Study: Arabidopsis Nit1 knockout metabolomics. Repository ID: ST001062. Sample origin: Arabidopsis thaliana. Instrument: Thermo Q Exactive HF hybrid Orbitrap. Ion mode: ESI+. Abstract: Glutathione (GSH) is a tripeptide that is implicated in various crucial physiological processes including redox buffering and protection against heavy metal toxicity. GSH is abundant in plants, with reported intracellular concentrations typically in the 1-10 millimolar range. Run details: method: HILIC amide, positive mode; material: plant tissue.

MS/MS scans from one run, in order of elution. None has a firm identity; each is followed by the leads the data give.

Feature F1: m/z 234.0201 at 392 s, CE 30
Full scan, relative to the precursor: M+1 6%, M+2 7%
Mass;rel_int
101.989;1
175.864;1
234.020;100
Composition C6H13KNO4S+; not identified further. This ion alone may not settle the call.

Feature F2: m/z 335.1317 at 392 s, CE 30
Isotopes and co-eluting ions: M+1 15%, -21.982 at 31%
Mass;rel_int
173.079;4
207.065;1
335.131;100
Ion formula probably C12H24NaO9+. Confidence 0.88.
Peak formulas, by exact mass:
335.131 = C12H24NaO9+ precursor
207.065 = C11H11O4+
173.079 = C6H14NaO4+

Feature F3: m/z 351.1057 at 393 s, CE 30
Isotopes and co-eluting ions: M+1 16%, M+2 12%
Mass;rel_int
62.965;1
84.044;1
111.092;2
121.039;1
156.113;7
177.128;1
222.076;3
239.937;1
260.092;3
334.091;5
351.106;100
Composition C12H24KO9+; not identified further. This ion alone may not settle the call.
